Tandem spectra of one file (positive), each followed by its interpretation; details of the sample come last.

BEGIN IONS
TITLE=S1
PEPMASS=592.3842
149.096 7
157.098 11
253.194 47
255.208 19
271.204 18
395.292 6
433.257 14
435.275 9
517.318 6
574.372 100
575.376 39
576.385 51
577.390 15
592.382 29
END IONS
Likely formula C33H53NO8 ([M+H]+, ion C33H54NO8+). Likely class: Steroids and steroid derivatives. (p = 0.73). Retention time: 2.8 min.
Peaks: 149.096 = C10H13O+; 253.194 = C19H25+; 271.204 = C19H27O+; 395.292 = C27H39O2+ (loss of C6H15NO6); 433.257 = C25H37O6+ (loss of C8H17NO2); 435.275 = C25H39O6+ (loss of C8H15NO2); 574.372 = C33H52NO7+ (loss of H2O); 592.382 = C33H54NO8+ (precursor)

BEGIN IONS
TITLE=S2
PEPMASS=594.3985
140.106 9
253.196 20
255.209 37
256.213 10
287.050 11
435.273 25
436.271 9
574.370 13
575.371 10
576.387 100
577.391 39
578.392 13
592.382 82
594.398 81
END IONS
Likely formula C33H55NO8 ([M+H]+, ion C33H56NO8+). (p = 0.90). Retention time: 2.9 min.
Ranked candidates for C33H55NO8 [M+H]+: 0.18 CC1CNC2(OC3CC4C5CCC6CC(OC7OC(CO)C(O)C(O)C7O)CCC6(C)C5CCC4(C)C3C2C)C(O)C1 (in silico); 0.82 not listed
Peaks: 140.106 = C8H14NO+; 253.196 = C19H25+; 255.209 = C19H27+; 435.273 = C25H39O6+ (loss of C8H17NO2); 436.271 = C24H38NO6+ (loss of C9H18O2); 576.387 = C33H54NO7+ (loss of H2O); 594.398 = C33H56NO8+ (precursor)

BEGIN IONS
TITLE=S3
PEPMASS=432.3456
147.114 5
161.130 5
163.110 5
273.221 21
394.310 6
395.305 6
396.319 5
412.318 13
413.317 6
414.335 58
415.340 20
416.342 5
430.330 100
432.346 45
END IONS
Likely formula C27H45NO3 ([M+H]+, ion C27H46NO3+). Retention time: 2.9 min.

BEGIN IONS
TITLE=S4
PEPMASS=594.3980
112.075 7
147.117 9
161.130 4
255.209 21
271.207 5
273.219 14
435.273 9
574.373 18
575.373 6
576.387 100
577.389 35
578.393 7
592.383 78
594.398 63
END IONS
Likely formula C33H55NO8 ([M+H]+, ion C33H56NO8+). (p = 0.89). Retention time: 3.0 min.
Ranked candidates for C33H55NO8 [M+H]+: 0.18 CC1CNC2(OC3CC4C5CCC6CC(OC7OC(CO)C(O)C(O)C7O)CCC6(C)C5CCC4(C)C3C2C)C(O)C1 (in silico); 0.82 not listed
Peaks: 112.075 = C6H10NO+; 255.209 = C19H27+; 271.207 = C19H27O+; 273.219 = C19H29O+; 435.273 = C25H39O6+ (loss of C8H17NO2); 576.387 = C33H54NO7+ (loss of H2O); 594.398 = C33H56NO8+ (precursor)

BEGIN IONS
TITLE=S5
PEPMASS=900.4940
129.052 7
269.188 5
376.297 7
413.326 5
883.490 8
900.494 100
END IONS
Best ion formula, uncertain: C45H74NO17+. A better scan would help confirm this. (p = 0.90). Retention time: 3.0 min.
Ranked candidates for C45H73NO17 [M+H]+: 0.10 Robeneoside B, CC1CCC2(NC1)OC1CC3C4CC=C5CC(OC6OC(CO)C(O)C(OC7OC(CO)C(O)C(O)C7O)C6OC6OC(C)C(O)C(O)C6O)CCC5(C)C4CC(O)C3(C)C1C2C; 0.05 CC1OC(OC2C(CO)OC(OC3CCC4(C)C(=CCC5C4CC(O)C4(C)C5CC5OC6(CCC(CO)CN6)C(C)C54)C3)C(OC3OC(C)C(O)C(O)C3O)C2O)C(O)C(O)C1O; 0.04 CC1CCC2(NC1)OC1CC3C4CC=C5CC(OC6OC(CO)C(O)C(OOC7OC(CO)C(O)C(O)C7O)C6OC6OC(C)C(O)C(O)C6O)CCC5(C)C4CCC3(C)C1C2C; 0.03 CC1CCC2(NC1)OC1CC3C4CC=C5CC(OC6OC(CO)C(O)C(OC7OC(CO)C(O)C(O)C7O)C6OC6OC(C)C(O)C(O)C6(O)O)CCC5(C)C4CCC3(C)C1C2C; 0.78 not listed
Peaks: 269.188 = C19H25O+; 413.326 = C24H45O5+; 900.494 = C45H74NO17+ (precursor)

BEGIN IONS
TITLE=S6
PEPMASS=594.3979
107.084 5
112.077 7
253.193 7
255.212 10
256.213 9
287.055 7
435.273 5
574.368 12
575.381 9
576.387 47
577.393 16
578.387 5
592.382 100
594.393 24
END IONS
Composition C33H56NO8+; not identified further. A better scan would help confirm this. Retention time: 3.0 min.

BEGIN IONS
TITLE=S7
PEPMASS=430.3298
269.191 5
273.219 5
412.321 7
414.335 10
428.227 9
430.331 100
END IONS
Composition C27H44NO3+; not identified further. Retention time: 3.1 min.

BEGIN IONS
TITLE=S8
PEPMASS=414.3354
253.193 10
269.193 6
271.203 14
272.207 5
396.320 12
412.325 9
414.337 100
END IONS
Composition C27H44NO2+; not identified further. A better scan would help confirm this. Retention time: 3.3 min.

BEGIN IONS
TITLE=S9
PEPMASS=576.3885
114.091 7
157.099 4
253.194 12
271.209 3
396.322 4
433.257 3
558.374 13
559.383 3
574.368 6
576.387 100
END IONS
[M+H]+ of C33H53NO7; a weak lead is 3beta-{O-glucopyranosyloxy}-22alphaN-spirosol-5-ene, CC1CCC2(NC1)OC1CC3C4CC=C5CC(OC6OC(CO)C(O)C(O)C6O)CCC5(C)C4CCC3(C)C1C2C or something close to it. Likely class: Steroids and steroid derivatives. (p = 0.53). Retention time: 3.3 min.
Ranked candidates for C33H53NO7 [M+H]+: 0.53 3beta-{O-glucopyranosyloxy}-22alphaN-spirosol-5-ene, CC1CCC2(NC1)OC1CC3C4CC=C5CC(OC6OC(CO)C(O)C(O)C6O)CCC5(C)C4CCC3(C)C1C2C; 0.47 not listed
Peaks: 114.091 = C6H12NO+; 253.194 = C19H25+; 433.257 = C25H37O6+ (loss of C8H17NO); 558.374 = C33H52NO6+ (loss of H2O); 576.387 = C33H54NO7+ (precursor)

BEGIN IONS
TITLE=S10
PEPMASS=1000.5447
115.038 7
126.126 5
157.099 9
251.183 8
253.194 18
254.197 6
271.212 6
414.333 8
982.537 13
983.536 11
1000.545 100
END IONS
[M+H]+ of C50H81NO19; a weak lead is CC1CCC2(NC1)OC1CC3C4CC=C5CC(OC6OC(CO)C(OC7OC(C)C(O)C(O)C7OC7OCC(O)C(O)C7O)C(O)C6OC6OC(C)C(O)C(O)C6O)CCC5(C)C4CCC3(C)C1C2C or something close to it. (p = 0.51). Retention time: 3.3 min.
Ranked candidates for C50H81NO19 [M+H]+: 0.30 CC1CCC2(NC1)OC1CC3C4CC=C5CC(OC6OC(CO)C(OC7OC(C)C(O)C(O)C7OC7OCC(O)C(O)C7O)C(O)C6OC6OC(C)C(O)C(O)C6O)CCC5(C)C4CCC3(C)C1C2C; 0.12 CC1CCC2(NC1)OC1CC3C4CC=C5CC(OC6OC(CO)C(OC7OC(C)C(O)C(O)C7O)C(OC7OCC(O)C(O)C7O)C6OC6OC(C)C(O)C(O)C6O)CCC5(C)C4CCC3(C)C1C2C; 0.03 CC1CCC2(NC1)OC1CC3C4CC=C5CC(OC6OC(COC7OC(C)C(O)C(O)C7O)C(O)C(O)C6OC6OC(C)C(O)C(O)C6OC6OCC(O)C(O)C6O)CCC5(C)C4CCC3(C)C1C2C (in silico); 0.55 not listed
Peaks: 115.038 = C5H7O3+; 251.183 = C12H27O5+; 253.194 = C19H25+; 982.537 = C50H80NO18+ (loss of H2O); 1000.545 = C50H82NO19+ (precursor)

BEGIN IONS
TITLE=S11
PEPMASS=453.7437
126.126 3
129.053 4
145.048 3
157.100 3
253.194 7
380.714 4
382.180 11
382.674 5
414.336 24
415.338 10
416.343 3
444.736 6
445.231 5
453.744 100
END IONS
Low-mass fragments fit 126.126 C8H16N+. Retention time: 3.4 min.

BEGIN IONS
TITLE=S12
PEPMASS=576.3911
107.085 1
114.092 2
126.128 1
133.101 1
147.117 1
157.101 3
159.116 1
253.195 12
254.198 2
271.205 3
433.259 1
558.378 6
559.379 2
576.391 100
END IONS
[M+H]+ of C33H53NO7; a weak lead is 3beta-{O-glucopyranosyloxy}-22alphaN-spirosol-5-ene, CC1CCC2(NC1)OC1CC3C4CC=C5CC(OC6OC(CO)C(O)C(O)C6O)CCC5(C)C4CCC3(C)C1C2C or something close to it. Likely class: Steroids and steroid derivatives. (p = 0.57). Retention time: 3.4 min.
Ranked candidates for C33H53NO7 [M+H]+: 0.57 3beta-{O-glucopyranosyloxy}-22alphaN-spirosol-5-ene, CC1CCC2(NC1)OC1CC3C4CC=C5CC(OC6OC(CO)C(O)C(O)C6O)CCC5(C)C4CCC3(C)C1C2C; 0.43 not listed
Peaks: 107.085 = C8H11+; 114.092 = C6H12NO+; 126.128 = C8H16N+; 133.101 = C10H13+; 157.101 = C12H13+; 159.116 = C12H15+; 253.195 = C19H25+; 271.205 = C19H27O+; 433.259 = C25H37O6+ (loss of C8H17NO); 558.378 = C33H52NO6+ (loss of H2O); 576.391 = C33H54NO7+ (precursor)

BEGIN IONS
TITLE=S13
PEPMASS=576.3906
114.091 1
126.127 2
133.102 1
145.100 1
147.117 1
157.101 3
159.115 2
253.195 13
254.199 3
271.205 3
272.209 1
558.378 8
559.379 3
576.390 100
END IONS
[M+H]+ of C33H53NO7; a weak lead is 3beta-{O-glucopyranosyloxy}-22alphaN-spirosol-5-ene, CC1CCC2(NC1)OC1CC3C4CC=C5CC(OC6OC(CO)C(O)C(O)C6O)CCC5(C)C4CCC3(C)C1C2C or something close to it. (p = 0.51). Retention time: 3.4 min.
Ranked candidates for C33H53NO7 [M+H]+: 0.51 3beta-{O-glucopyranosyloxy}-22alphaN-spirosol-5-ene, CC1CCC2(NC1)OC1CC3C4CC=C5CC(OC6OC(CO)C(O)C(O)C6O)CCC5(C)C4CCC3(C)C1C2C; 0.49 not listed
Peaks: 114.091 = C6H12NO+; 126.127 = C8H16N+; 133.102 = C10H13+; 157.101 = C12H13+; 159.115 = C12H15+; 253.195 = C19H25+; 271.205 = C19H27O+; 558.378 = C33H52NO6+ (loss of H2O); 576.390 = C33H54NO7+ (precursor)

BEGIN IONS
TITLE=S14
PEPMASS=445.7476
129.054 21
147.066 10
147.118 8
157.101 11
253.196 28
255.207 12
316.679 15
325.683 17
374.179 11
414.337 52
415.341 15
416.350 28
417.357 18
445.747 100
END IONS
Not annotated. Retention time: 3.5 min.

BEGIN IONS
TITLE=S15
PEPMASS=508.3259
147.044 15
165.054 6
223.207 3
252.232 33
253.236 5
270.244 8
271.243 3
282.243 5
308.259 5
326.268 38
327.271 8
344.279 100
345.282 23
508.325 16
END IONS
Best ion formula, uncertain: C28H46NO7+. (p = 0.78). Retention time: 4.1 min.
Peaks: 147.044 = C9H7O2+; 165.054 = C9H9O3+; 252.232 = C16H30NO+; 270.244 = C16H32NO2+; 282.243 = C17H32NO2+; 308.259 = C19H34NO2+; 326.268 = C19H36NO3+ (loss of C9H10O4); 344.279 = C19H38NO4+ (loss of C9H8O3); 508.325 = C28H46NO7+ (precursor)

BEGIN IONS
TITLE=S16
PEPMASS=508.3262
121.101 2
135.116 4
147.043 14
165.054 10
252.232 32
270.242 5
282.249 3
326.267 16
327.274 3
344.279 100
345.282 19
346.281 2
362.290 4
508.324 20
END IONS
Best ion formula, uncertain: C28H46NO7+. (p = 0.78). Retention time: 4.1 min.
Peaks: 147.043 = C9H7O2+; 165.054 = C9H9O3+; 252.232 = C16H30NO+; 270.242 = C16H32NO2+; 326.267 = C19H36NO3+ (loss of C9H10O4); 344.279 = C19H38NO4+ (loss of C9H8O3); 508.324 = C28H46NO7+ (precursor)

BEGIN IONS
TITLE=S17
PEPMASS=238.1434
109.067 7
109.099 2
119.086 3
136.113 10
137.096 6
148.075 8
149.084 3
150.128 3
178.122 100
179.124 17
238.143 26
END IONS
Likely formula C13H19NO3 ([M+H]+, ion C13H20NO3+). (p = 0.86). Retention time: 4.3 min.
Peaks: 136.113 = C9H14N+ (loss of C4H6O3); 137.096 = C9H13O+ (loss of C4H7NO2); 148.075 = C9H10NO+ (loss of C4H10O2); 178.122 = C11H16NO+ (loss of C2H4O2); 238.143 = C13H20NO3+ (precursor)

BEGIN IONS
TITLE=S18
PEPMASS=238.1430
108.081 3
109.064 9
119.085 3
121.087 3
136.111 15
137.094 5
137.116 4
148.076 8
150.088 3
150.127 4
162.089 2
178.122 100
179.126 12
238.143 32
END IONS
Likely formula C13H19NO3 ([M+H]+, ion C13H20NO3+). (p = 0.86). Retention time: 4.3 min.
Peaks: 109.064 = C7H9O+ (loss of C6H11NO2); 136.111 = C9H14N+ (loss of C4H6O3); 148.076 = C9H10NO+ (loss of C4H10O2); 150.127 = C10H16N+ (loss of C3H4O3); 178.122 = C11H16NO+ (loss of C2H4O2); 238.143 = C13H20NO3+ (precursor)

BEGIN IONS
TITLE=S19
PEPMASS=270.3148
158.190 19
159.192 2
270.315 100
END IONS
Best ion formula, uncertain: C18H40N+. (p = 0.65). Retention time: 5.4 min.
Peaks: 158.190 = C10H24N+ (loss of C8H16); 270.315 = C18H40N+ (precursor)

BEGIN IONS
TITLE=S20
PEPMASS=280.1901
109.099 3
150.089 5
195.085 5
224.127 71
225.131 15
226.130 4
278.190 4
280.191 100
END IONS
Composition C16H26NO3+; not identified further. A better scan would help confirm this. (p = 0.95). Retention time: 5.8 min.
Peaks: 224.127 = C12H18NO3+ (loss of C4H8); 280.191 = C16H26NO3+ (precursor)

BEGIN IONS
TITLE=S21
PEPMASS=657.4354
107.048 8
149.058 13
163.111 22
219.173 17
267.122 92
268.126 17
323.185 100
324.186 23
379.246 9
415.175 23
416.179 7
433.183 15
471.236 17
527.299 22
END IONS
[M+H]+ of C39H60O8; best candidate, uncertain: CC(C)(C)c1cc(CCC(=O)OCC(CO)(CO)COC(=O)CCc2cc(C(C)(C)C)c(O)c(C(C)(C)C)c2)cc(C(C)(C)C)c1O. Likely class: Benzene and substituted derivatives. (p = 0.65). Retention time: 7.3 min.
Ranked candidates for C39H60O8 [M+H]+: 0.65 CC(C)(C)c1cc(CCC(=O)OCC(CO)(CO)COC(=O)CCc2cc(C(C)(C)C)c(O)c(C(C)(C)C)c2)cc(C(C)(C)C)c1O; 0.07 CC(C)(C)c1cc(CCC(=O)OCC(C)(COC(=O)CCc2cc(C(C)(C)C)c(O)c(C(C)(C)C)c2)C(O)O)cc(C(C)(C)C)c1O; 0.28 not listed
Peaks: 107.048 = C7H7O+; 163.111 = C11H15O+; 219.173 = C15H23O+; 267.122 = C14H19O5+; 323.185 = C18H27O5+; 379.246 = C22H35O5+; 415.175 = C23H27O7+; 433.183 = C23H29O8+; 471.236 = C27H35O7+ (loss of C12H26O); 527.299 = C31H43O7+ (loss of C8H18O)

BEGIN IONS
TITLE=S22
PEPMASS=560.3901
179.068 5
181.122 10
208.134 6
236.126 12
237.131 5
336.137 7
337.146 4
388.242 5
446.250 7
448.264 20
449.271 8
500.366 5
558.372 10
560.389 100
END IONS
Likely formula C31H55NO6 ([M+Na]+, ion C31H55NNaO6+). A better scan would help confirm this. (p = 0.78). Retention time: 8.3 min.
Peaks: 179.068 = C8H12NaO3+; 181.122 = C11H17O2+; 208.134 = C12H18NO2+; 446.250 = C23H37NNaO6+ (loss of C8H18); 448.264 = C23H39NNaO6+ (loss of C8H16); 560.389 = C31H55NNaO6+ (precursor)

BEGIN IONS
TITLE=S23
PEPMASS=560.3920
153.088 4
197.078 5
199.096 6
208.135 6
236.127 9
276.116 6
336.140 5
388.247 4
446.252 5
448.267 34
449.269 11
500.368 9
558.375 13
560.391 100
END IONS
Likely formula C31H55NO6 ([M+Na]+, ion C31H55NNaO6+). A better scan would help confirm this. (p = 0.78). Retention time: 8.3 min.
Peaks: 153.088 = C7H14NaO2+; 197.078 = C8H14NaO4+; 336.140 = C15H23NNaO6+; 388.247 = C21H35NNaO4+ (loss of C10H20O2); 446.252 = C23H37NNaO6+ (loss of C8H18); 448.267 = C23H39NNaO6+ (loss of C8H16); 500.368 = C29H51NNaO4+ (loss of C2H4O2); 560.391 = C31H55NNaO6+ (precursor)

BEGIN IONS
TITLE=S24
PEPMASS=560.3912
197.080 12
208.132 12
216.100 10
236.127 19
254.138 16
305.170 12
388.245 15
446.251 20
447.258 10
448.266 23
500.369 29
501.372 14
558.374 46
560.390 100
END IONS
Likely formula C31H55NO6 ([M+Na]+, ion C31H55NNaO6+). A better scan would help confirm this. (p = 0.78). Retention time: 8.3 min.
Peaks: 197.080 = C10H13O4+; 254.138 = C13H20NO4+; 305.170 = C16H26NaO4+; 388.245 = C21H35NNaO4+ (loss of C10H20O2); 446.251 = C23H37NNaO6+ (loss of C8H18); 448.266 = C23H39NNaO6+ (loss of C8H16); 500.369 = C29H51NNaO4+ (loss of C2H4O2); 560.390 = C31H55NNaO6+ (precursor)

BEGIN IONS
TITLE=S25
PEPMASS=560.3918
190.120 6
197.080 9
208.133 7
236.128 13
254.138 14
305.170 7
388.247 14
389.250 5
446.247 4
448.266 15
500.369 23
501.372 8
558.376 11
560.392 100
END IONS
Likely formula C31H55NO6 ([M+Na]+, ion C31H55NNaO6+). (p = 0.84). Retention time: 8.4 min.
Peaks: 190.120 = C10H17NNaO+; 197.080 = C10H13O4+; 208.133 = C12H18NO2+; 236.128 = C13H18NO3+; 305.170 = C16H26NaO4+; 388.247 = C21H35NNaO4+ (loss of C10H20O2); 448.266 = C23H39NNaO6+ (loss of C8H16); 500.369 = C29H51NNaO4+ (loss of C2H4O2); 560.392 = C31H55NNaO6+ (precursor)

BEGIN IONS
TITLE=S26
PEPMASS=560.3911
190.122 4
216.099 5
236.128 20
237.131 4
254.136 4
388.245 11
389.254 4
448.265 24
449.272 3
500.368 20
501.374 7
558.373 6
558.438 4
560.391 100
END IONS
Likely formula C31H55NO6 ([M+Na]+, ion C31H55NNaO6+). (p = 0.82). Retention time: 8.4 min.
Peaks: 216.099 = C11H15NNaO2+; 236.128 = C13H18NO3+; 254.136 = C11H21NNaO4+; 388.245 = C21H35NNaO4+ (loss of C10H20O2); 448.265 = C23H39NNaO6+ (loss of C8H16); 500.368 = C29H51NNaO4+ (loss of C2H4O2); 560.391 = C31H55NNaO6+ (precursor)

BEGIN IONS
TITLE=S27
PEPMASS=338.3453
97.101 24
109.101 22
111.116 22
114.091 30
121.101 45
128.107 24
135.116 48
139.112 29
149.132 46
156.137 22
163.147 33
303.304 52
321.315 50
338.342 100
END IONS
Low-mass fragments fit 121.101 C9H13+, 111.116 C8H15+, 97.101 C7H13+. Retention time: 8.6 min.

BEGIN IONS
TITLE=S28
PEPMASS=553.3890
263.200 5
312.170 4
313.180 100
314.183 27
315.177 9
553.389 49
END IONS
Likely formula C30H58O5S ([M+Na]+, ion C30H58NaO5S+). (p = 0.71). Retention time: 9.3 min.
Ranked candidates for C30H58O5S [M+Na]+: 0.37 Didodecyl 3,3'-sulphinylbispropionate, CCCCCCCCCCCCOC(=O)CC[S+]([O-])CCC(=O)OCCCCCCCCCCCC; 0.63 not listed
Peaks: 313.180 = C15H30NaO3S+; 553.389 = C30H58NaO5S+ (precursor)

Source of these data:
Source: Solanum umbelliferum
Mass spectrometer: maXis
Preparation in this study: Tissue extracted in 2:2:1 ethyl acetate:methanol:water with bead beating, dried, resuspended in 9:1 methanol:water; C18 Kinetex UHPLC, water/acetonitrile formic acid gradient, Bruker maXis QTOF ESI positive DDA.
Method: maXis QTOF, C18, positive mode
Material: stem
Dataset: 3D Nightshade MaXis
Tags: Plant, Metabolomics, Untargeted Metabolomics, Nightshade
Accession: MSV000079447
